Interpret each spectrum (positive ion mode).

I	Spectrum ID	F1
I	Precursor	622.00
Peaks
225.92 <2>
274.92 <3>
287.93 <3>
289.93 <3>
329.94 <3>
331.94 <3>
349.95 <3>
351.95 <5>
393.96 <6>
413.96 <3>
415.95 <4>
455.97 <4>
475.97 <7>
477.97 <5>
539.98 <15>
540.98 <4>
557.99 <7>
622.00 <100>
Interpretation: Likely inorganic or metal-containing ion. Estimated probability 0.80. Retention time: 86 s.

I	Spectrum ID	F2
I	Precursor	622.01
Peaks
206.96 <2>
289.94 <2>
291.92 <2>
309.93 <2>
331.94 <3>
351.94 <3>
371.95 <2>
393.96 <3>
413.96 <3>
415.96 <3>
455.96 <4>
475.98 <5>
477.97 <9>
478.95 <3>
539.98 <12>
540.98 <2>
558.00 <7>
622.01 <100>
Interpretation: Likely inorganic or metal-containing ion. Estimated probability 0.65. Retention time: 87 s.

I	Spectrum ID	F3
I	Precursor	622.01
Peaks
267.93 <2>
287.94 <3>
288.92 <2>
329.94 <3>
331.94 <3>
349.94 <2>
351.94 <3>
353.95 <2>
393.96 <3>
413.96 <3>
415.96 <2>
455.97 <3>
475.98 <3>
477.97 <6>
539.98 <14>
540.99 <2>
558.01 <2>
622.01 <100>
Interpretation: Likely inorganic or metal-containing ion. Estimated probability 0.65. Retention time: 89 s.

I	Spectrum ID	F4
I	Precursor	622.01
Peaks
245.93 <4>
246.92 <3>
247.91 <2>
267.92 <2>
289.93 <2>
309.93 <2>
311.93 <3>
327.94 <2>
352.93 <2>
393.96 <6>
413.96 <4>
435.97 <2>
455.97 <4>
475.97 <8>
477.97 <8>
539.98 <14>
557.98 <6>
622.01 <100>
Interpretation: Likely inorganic or metal-containing ion. Estimated probability 0.65. Retention time: 90 s.

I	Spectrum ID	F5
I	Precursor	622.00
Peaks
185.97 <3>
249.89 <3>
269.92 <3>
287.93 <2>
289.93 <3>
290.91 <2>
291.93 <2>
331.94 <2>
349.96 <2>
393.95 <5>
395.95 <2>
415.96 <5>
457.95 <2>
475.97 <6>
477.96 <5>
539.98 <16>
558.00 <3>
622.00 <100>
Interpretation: Likely inorganic or metal-containing ion. Estimated probability 0.65. Retention time: 91 s.

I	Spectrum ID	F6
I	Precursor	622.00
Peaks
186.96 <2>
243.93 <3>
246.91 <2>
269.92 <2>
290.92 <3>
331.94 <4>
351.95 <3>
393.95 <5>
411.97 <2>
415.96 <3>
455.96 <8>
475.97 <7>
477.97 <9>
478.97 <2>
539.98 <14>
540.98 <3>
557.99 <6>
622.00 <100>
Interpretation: Likely inorganic or metal-containing ion. Estimated probability 0.80. Retention time: 93 s.

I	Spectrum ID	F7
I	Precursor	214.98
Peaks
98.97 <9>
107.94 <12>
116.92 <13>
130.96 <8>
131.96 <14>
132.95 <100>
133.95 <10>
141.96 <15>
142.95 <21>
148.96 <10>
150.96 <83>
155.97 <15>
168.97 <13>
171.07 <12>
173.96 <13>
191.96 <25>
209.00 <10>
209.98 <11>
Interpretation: Likely inorganic or metal-containing ion. Estimated probability 0.65. Retention time: 93 s.

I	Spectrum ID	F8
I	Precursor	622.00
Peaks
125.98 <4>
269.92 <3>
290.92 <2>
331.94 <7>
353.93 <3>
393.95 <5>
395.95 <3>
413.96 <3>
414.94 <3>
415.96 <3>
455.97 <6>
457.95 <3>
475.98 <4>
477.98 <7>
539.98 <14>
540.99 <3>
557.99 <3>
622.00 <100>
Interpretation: Likely inorganic or metal-containing ion. Estimated probability 0.65. Retention time: 94 s.

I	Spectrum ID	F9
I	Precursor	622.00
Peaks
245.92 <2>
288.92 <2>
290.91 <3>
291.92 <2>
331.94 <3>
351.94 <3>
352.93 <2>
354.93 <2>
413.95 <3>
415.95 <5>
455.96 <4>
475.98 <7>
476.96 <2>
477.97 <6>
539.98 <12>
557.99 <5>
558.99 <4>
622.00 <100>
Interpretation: Likely inorganic or metal-containing ion. Estimated probability 0.65. Retention time: 96 s.

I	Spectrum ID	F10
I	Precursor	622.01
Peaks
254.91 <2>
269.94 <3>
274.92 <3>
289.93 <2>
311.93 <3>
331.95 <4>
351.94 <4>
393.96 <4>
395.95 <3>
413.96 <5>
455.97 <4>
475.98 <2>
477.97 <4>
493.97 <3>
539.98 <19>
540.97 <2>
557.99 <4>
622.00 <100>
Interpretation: Likely inorganic or metal-containing ion. Estimated probability 0.65. Retention time: 98 s.

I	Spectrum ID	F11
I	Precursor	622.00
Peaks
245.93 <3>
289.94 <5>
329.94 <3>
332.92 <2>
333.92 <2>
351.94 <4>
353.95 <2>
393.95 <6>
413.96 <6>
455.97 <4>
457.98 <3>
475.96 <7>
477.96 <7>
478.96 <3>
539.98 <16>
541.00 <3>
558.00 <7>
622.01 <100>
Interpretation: Likely inorganic or metal-containing ion. Estimated probability 0.65. Retention time: 100 s.

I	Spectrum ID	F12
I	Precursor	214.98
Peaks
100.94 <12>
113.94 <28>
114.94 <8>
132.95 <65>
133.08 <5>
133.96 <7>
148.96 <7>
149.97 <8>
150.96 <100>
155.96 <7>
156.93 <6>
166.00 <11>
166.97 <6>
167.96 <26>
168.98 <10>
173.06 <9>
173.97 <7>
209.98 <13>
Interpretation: Likely inorganic or metal-containing ion. Estimated probability 0.80. Retention time: 100 s.

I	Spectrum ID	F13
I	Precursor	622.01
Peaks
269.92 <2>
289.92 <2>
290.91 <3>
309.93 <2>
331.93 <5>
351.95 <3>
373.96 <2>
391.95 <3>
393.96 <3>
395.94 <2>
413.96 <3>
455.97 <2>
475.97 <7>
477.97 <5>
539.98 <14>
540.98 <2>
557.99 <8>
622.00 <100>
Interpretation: Likely inorganic or metal-containing ion. Estimated probability 0.65. Retention time: 101 s.

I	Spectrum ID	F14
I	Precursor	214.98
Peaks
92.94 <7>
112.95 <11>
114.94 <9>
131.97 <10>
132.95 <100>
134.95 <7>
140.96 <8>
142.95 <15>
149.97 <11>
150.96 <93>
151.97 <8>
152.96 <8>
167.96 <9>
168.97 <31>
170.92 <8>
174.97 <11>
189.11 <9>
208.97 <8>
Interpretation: Likely inorganic or metal-containing ion. Estimated probability 0.80. Retention time: 102 s.

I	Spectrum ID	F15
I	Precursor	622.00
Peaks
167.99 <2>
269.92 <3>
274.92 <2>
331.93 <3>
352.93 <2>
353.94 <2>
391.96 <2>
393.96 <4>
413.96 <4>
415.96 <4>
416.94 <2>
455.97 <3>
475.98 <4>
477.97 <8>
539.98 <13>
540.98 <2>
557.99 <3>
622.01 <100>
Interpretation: Likely inorganic or metal-containing ion. Estimated probability 0.65. Retention time: 102 s.

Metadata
MS platform: microTOF LC
Method: microTOF LC
Run type: blank
Dataset: Freshwater Cyanobacteria Crudes and Fractions University of Hawaii at Manoa
Tags: Freshwater Cyanobacteria
